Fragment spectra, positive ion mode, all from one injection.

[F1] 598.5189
	67.0550 : 5% (C5H7+)
	69.0706 : 7% (C5H9+)
	71.0862 : 6% (C5H11+)
	81.0705 : 19% (C6H9+)
	83.0861 : 9% (C6H11+)
	93.0704 : 6% (C7H9+)
	95.0860 : 19% (C7H11+)
	97.1017 : 7% (C7H13+)
	105.0703 : 5% (C8H9+)
	107.0859 : 7% (C8H11+)
	109.1015 : 19% (C8H13+)
	111.1171 : 5% (C8H15+)
	119.0858 : 6% (C9H11+)
	121.1014 : 9% (C9H13+)
	123.1170 : 8% (C9H15+)
	133.1013 : 7% (C10H13+)
	135.1169 : 18% (C10H15+)
	147.1168 : 27% (C11H15+)
	149.1325 : 10% (C11H17+)
	161.1324 : 23% (C12H17+)
	175.1480 : 11% (C13H19+)
	189.1637 : 5% (C14H21+)
	203.1794 : 5% (C15H23+)
	215.1794 : 6% (C16H23+)
	243.2106 : 6% (C18H27+)
	259.2417 : 4% (C19H31+)
	369.3514 : 100% (C27H45+)
	370.3547 : 15%
Annotation?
A weak lead: CE 12:2;O, C39H64O3, [M+NH4]+. Estimated probability 0.53. Observed at 11.0 min.

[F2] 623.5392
	57.0707 : 7% (C4H9+)
	67.0550 : 7% (C5H7+)
	69.0707 : 7% (C5H9+)
	71.0863 : 8% (C5H11+)
	81.0706 : 22% (C6H9+)
	83.0863 : 10% (C6H11+)
	85.1019 : 5% (C6H13+)
	93.0706 : 9% (C7H9+)
	95.0861 : 25% (C7H11+)
	97.1017 : 8% (C7H13+)
	105.0704 : 8% (C8H9+)
	107.0861 : 10% (C8H11+)
	109.1016 : 21% (C8H13+)
	111.1169 : 5% (C8H15+)
	119.0859 : 9% (C9H11+)
	121.1014 : 8% (C9H13+)
	123.1172 : 10% (C9H15+)
	133.1013 : 9% (C10H13+)
	135.1170 : 20% (C10H15+)
	147.1169 : 33% (C11H15+)
	149.1325 : 10% (C11H17+)
	159.1169 : 4% (C12H15+)
	161.1327 : 24% (C12H17+)
	175.1483 : 13% (C13H19+)
	189.1634 : 6% (C14H21+)
	203.1801 : 4% (C15H23+)
	215.1804 : 5% (C16H23+)
	229.1962 : 4% (C17H25+)
	243.2112 : 8% (C18H27+)
	259.2427 : 6% (C19H31+)
	267.2680 : 8% (C18H35O+)
	369.3517 : 100% (C27H45+)
	370.3548 : 17%
Best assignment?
A weak lead: CE 15:2;O, C42H70O3, [M+H]+. Estimated probability 0.53. Observed at 10.9 min.

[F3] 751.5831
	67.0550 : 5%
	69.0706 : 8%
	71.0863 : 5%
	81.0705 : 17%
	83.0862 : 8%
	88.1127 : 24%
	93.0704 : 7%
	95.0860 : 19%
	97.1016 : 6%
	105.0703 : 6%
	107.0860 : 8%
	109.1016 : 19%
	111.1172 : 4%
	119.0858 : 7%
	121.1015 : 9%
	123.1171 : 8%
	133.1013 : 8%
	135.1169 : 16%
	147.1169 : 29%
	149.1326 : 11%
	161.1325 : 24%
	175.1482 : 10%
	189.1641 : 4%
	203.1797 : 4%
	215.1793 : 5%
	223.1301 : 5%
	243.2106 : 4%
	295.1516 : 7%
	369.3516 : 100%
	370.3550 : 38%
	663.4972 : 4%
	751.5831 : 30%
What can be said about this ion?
Small ions: 161.1325 C12H17+, 149.1326 C11H17+, 147.1169 C11H15+, 135.1169 C10H15+, 133.1013 C10H13+, 123.1171 C9H15+, 121.1015 C9H13+, 119.0858 C9H11+, 109.1016 C8H13+, 107.0860 C8H11+, 105.0703 C8H9+, 97.1016 C7H13+, 95.0860 C7H11+, 93.0704 C7H9+, 88.1127 C5H14N+, 83.0862 C6H11+, 81.0705 C6H9+, 71.0863 C5H11+, 69.0706 C5H9+, 67.0550 C5H7+. Candidate ion formulas, none certain: C43H79N2O8+ (100% of fragment height). Observed at 11.0 min.

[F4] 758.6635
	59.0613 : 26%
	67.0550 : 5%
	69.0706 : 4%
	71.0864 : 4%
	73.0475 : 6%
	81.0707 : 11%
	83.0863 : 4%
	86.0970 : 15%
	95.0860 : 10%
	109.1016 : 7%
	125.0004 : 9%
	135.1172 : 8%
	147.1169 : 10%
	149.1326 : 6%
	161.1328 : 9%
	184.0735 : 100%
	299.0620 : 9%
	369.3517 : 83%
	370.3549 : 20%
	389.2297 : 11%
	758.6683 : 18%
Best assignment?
Small ions: 161.1328 C12H17+, 149.1326 C11H17+, 147.1169 C11H15+, 135.1172 C10H15+, 109.1016 C8H13+, 95.0860 C7H11+, 86.0970 C5H12N+, 81.0707 C6H9+, 59.0613 C2H7N2+. Observed at 11.0 min.

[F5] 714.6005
	59.0612 : 41%
	67.0550 : 7% (C5H7+)
	69.0706 : 9% (C5H9+)
	71.0862 : 8% (C5H11+)
	81.0705 : 19% (C6H9+)
	83.0862 : 11% (C6H11+)
	93.0704 : 10% (C7H9+)
	95.0861 : 23% (C7H11+)
	97.1018 : 9% (C7H13+)
	105.0704 : 8% (C8H9+)
	107.0859 : 9% (C8H11+)
	109.1016 : 23% (C8H13+)
	111.1170 : 5% (C8H15+)
	119.0857 : 7% (C9H11+)
	121.1015 : 11% (C9H13+)
	123.1171 : 10% (C9H15+)
	133.1014 : 8% (C10H13+)
	135.1170 : 17% (C10H15+)
	147.1169 : 26% (C11H15+)
	149.1326 : 10% (C11H17+)
	159.1169 : 5% (C12H15+)
	161.1325 : 24% (C12H17+)
	163.1486 : 6% (C12H19+)
	175.1482 : 12% (C13H19+)
	189.1638 : 5% (C14H21+)
	203.1795 : 5% (C15H23+)
	215.1792 : 5% (C16H23+)
	243.2101 : 5% (C18H27+)
	259.2411 : 5%
	277.2162 : 7% (C18H29O2+)
	283.2627 : 6% (C18H35O2+)
	295.2267 : 6% (C18H31O3+)
	309.2789 : 4% (C20H37O2+)
	367.3369 : 5% (C27H43+)
	369.3516 : 100% (C27H45+)
	370.3550 : 20%
What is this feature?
Ion formula probably C45H80NO5+. Estimated probability 0.69. Observed at 10.9 min.

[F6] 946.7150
	67.0550 : 16% (C5H7+)
	69.0706 : 8% (C5H9+)
	79.0549 : 10% (C6H7+)
	81.0706 : 16% (C6H9+)
	82.0658 : 6% (C5H8N+)
	83.0862 : 8% (C6H11+)
	91.0549 : 7% (C7H7+)
	93.0704 : 11% (C7H9+)
	95.0861 : 16% (C7H11+)
	97.1019 : 4% (C7H13+)
	105.0700 : 5% (C8H9+)
	107.0860 : 9% (C8H11+)
	109.1018 : 11% (C8H13+)
	119.0862 : 5% (C9H11+)
	121.1016 : 8% (C9H13+)
	131.0860 : 5% (C10H11+)
	133.1016 : 4% (C10H13+)
	135.1170 : 7% (C10H15+)
	184.0738 : 10%
	252.2686 : 13% (C17H34N+)
	264.2685 : 100% (C18H34N+)
	265.2722 : 9%
	282.2789 : 9% (C18H36NO+)
	586.5931 : 5% (C40H76NO+)
	604.6029 : 29% (C40H78NO2+)
	605.6082 : 7%
	765.6000 : 7%
	865.6887 : 7%
	928.7090 : 14% (C52H98NO12+ loss of H2O)
	929.7071 : 6%
Identity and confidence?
C52H100NO13+; most likely C52H99NO13 as [M+H]+. No structure assigned. Class: Sphingolipids. Estimated probability 0.82. Observed at 10.9 min.

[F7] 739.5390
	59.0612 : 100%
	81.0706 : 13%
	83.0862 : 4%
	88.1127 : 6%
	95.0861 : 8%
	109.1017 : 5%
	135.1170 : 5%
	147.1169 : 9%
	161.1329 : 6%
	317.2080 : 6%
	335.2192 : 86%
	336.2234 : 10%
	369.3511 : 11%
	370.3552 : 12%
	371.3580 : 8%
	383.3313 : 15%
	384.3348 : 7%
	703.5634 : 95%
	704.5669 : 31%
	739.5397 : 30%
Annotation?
Losses from the precursor: HCl to 703.5634. Small ions: 161.1329 C12H17+, 147.1169 C11H15+, 135.1170 C10H15+, 109.1017 C8H13+, 95.0861 C7H11+, 88.1127 C5H14N+, 81.0706 C6H9+, 59.0612 C2H7N2+. Observed at 11.0 min.

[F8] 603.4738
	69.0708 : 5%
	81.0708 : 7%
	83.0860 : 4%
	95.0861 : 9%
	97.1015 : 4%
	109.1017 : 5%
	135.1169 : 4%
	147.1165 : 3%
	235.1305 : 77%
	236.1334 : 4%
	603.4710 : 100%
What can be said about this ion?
Small ions: 109.1017 C8H13+, 95.0861 C7H11+, 81.0708 C6H9+, 69.0708 C5H9+. Candidate ion formulas, none certain: C36H63N2O5+ (92% of fragment height). Observed at 11.0 min.

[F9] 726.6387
	59.0610 : 13%
	62.0091 : 4%
	67.0549 : 7% (C5H7+)
	74.0973 : 33%
	81.0706 : 9% (C6H9+)
	87.9246 : 4%
	95.0860 : 19% (C7H11+)
	109.1020 : 4% (C8H13+)
	119.0858 : 4% (C9H11+)
	135.1173 : 9% (C10H15+)
	147.1173 : 15% (C11H15+)
	149.1329 : 5% (C11H17+)
	161.1331 : 18% (C12H17+)
	357.2032 : 4%
	369.3517 : 86% (C27H45+)
	370.3553 : 17%
	386.3240 : 4%
	535.3412 : 5%
	587.1006 : 4%
	726.6420 : 100% (C47H84NO4+ precursor)
Identity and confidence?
Ion formula probably C47H84NO4+. Class: Steroids and steroid derivatives. Estimated probability 0.83. Observed at 11.0 min.

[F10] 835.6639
	59.0612 : 100% (C2H7N2+)
	67.0550 : 6% (C5H7+)
	69.0706 : 5% (C5H9+)
	71.0738 : 5%
	74.0972 : 19% (C4H12N+)
	81.0706 : 11% (C6H9+)
	85.1019 : 11% (C6H13+)
	86.0970 : 33% (C5H12N+)
	88.1127 : 24% (C5H14N+)
	93.0706 : 4% (C7H9+)
	95.0861 : 8% (C7H11+)
	102.1282 : 42% (C6H16N+)
	103.1317 : 4%
	109.1016 : 5% (C8H13+)
	125.0004 : 6%
	146.9819 : 22% (C2H5NaO4P+)
	184.0734 : 53%
	367.3373 : 4%
	369.3527 : 4%
	652.6005 : 34%
	653.6073 : 7%
	776.5939 : 11% (C44H84NNaO6P+ loss of C3H9N)
	835.6656 : 49% (C47H93N2NaO6P+ precursor)
What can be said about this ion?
Probably SM 42:2;O2, C47H93N2O6P, as [M+Na]+. Estimated probability 0.85. Observed at 11.1 min.

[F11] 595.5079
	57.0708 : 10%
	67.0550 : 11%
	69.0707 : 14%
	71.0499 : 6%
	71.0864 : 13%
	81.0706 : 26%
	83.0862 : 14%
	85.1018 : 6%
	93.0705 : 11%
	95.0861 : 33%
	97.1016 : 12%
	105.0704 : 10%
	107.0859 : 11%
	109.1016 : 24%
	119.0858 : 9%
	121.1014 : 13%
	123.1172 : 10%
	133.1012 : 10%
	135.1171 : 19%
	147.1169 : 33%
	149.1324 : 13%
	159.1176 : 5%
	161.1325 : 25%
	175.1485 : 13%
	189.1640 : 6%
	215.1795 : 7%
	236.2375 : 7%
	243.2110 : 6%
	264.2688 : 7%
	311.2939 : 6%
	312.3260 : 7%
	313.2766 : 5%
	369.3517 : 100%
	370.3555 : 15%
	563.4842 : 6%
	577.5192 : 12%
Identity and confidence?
Candidate ion formulas, none certain: C40H67O3+ (92% of fragment height). If right, neutral C40H66O3, [M+H]+. If C40H67O3+: fragments: 563.4842 C39H63O2+, 369.3517 C27H45+, 313.2766 C19H37O3+, 311.2939 C20H39O2+, 243.2110 C18H27+, 215.1795 C16H23+, 189.1640 C14H21+, 175.1485 C13H19+, 161.1325 C12H17+, 159.1176 C12H15+, 149.1324 C11H17+, 147.1169 C11H15+, 135.1171 C10H15+, 133.1012 C10H13+, 123.1172 C9H15+, 121.1014 C9H13+, 119.0858 C9H11+, 109.1016 C8H13+, 107.0859 C8H11+, 105.0704 C8H9+, 97.1016 C7H13+, 95.0861 C7H11+, 93.0705 C7H9+, 85.1018 C6H13+, 83.0862 C6H11+, 81.0706 C6H9+, 71.0864 C5H11+, 71.0499 C4H7O+, 69.0707 C5H9+, 67.0550 C5H7+, 57.0708 C4H9+. Observed at 10.9 min.

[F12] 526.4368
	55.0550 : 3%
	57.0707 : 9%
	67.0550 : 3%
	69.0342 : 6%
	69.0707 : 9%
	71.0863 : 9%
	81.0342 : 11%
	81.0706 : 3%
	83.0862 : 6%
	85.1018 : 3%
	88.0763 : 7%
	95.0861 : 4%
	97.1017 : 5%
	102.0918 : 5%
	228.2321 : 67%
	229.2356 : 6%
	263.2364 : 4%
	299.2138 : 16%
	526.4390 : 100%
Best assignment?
Small ions: 97.1017 C7H13+, 95.0861 C7H11+, 88.0763 C4H10NO+, 85.1018 C6H13+, 83.0862 C6H11+, 81.0342 C5H5O+, 71.0863 C5H11+, 69.0707 C5H9+, 69.0342 C4H5O+, 57.0707 C4H9+. Candidate ion formulas, none certain: C33H56N3O2+ (95% of fragment height). Observed at 11.0 min.

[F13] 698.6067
	69.0706 : 5% (C5H9+)
	71.0863 : 5% (C5H11+)
	81.0706 : 10% (C6H9+)
	83.0862 : 6% (C6H11+)
	93.0705 : 5% (C7H9+)
	95.0861 : 13% (C7H11+)
	97.1017 : 4% (C7H13+)
	105.0704 : 4% (C8H9+)
	107.0859 : 6% (C8H11+)
	109.1016 : 11% (C8H13+)
	119.0859 : 4% (C9H11+)
	121.1014 : 6% (C9H13+)
	123.1171 : 5% (C9H15+)
	133.1014 : 5% (C10H13+)
	135.1170 : 12% (C10H15+)
	147.1169 : 20% (C11H15+)
	149.1326 : 7% (C11H17+)
	161.1325 : 18% (C12H17+)
	175.1482 : 8% (C13H19+)
	189.1640 : 4% (C14H21+)
	215.1793 : 4% (C16H23+)
	243.2106 : 4% (C18H27+)
	277.2156 : 4% (C18H29O2+)
	295.2271 : 9% (C18H31O3+)
	369.3517 : 100% (C27H45+)
	370.3549 : 16%
Annotation?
C45H80NO4+; most likely C45H76O4 as [M+NH4]+. No structure assigned. Estimated probability 0.80. Observed at 11.0 min.

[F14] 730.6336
	71.0499 : 5% (C4H7O+)
	81.0705 : 11% (C6H9+)
	83.0862 : 6% (C6H11+)
	95.0861 : 11% (C7H11+)
	107.0861 : 4% (C8H11+)
	109.1016 : 12% (C8H13+)
	121.1015 : 6% (C9H13+)
	123.1170 : 5% (C9H15+)
	133.1013 : 5% (C10H13+)
	135.1171 : 11% (C10H15+)
	147.1169 : 20% (C11H15+)
	149.1326 : 6% (C11H17+)
	161.1326 : 16% (C12H17+)
	175.1481 : 8% (C13H19+)
	369.3517 : 100% (C27H45+)
	370.3550 : 17%
Annotation?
C46H84NO5+; most likely C46H80O5 as [M+NH4]+. No structure assigned. This scan alone may not settle the call. Estimated probability 0.84. Observed at 11.0 min.

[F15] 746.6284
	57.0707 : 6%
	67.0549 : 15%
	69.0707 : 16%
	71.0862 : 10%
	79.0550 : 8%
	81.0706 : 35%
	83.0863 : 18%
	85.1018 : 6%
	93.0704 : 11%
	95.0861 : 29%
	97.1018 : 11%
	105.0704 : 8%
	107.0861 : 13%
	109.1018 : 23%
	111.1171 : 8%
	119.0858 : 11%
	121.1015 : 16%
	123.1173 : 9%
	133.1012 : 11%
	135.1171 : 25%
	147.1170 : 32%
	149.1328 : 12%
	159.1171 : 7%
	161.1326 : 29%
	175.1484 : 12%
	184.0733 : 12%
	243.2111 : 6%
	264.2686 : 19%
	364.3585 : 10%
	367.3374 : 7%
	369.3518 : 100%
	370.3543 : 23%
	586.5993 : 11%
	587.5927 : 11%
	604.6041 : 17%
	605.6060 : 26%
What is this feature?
Candidate ion formulas, none certain: C46H84NO6+ (91% of fragment height). If right, neutral C46H80O6, [M+NH4]+. If C46H84NO6+: fragments: 605.6060 C44H77+, 604.6041 C40H78NO2+, 369.3518 C27H45+, 367.3374 C27H43+, 364.3585 C24H46NO+, 264.2686 C18H34N+, 243.2111 C18H27+, 175.1484 C13H19+, 161.1326 C12H17+, 159.1171 C12H15+, 149.1328 C11H17+, 147.1170 C11H15+, 135.1171 C10H15+, 133.1012 C10H13+, 123.1173 C9H15+, 121.1015 C9H13+, 119.0858 C9H11+, 111.1171 C8H15+, 109.1018 C8H13+, 107.0861 C8H11+, 105.0704 C8H9+, 97.1018 C7H13+, 95.0861 C7H11+, 93.0704 C7H9+, 85.1018 C6H13+, 83.0863 C6H11+, 81.0706 C6H9+, 79.0550 C6H7+, 71.0862 C5H11+, 69.0707 C5H9+, 67.0549 C5H7+, 57.0707 C4H9+. Observed at 11.0 min.

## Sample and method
Sample origin: Homo sapiens
Extract: chloroform/methanol (2:1)
Material: plasma
Project: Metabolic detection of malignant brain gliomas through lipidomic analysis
Tags: Malignant brain gliomas, Lipidomics
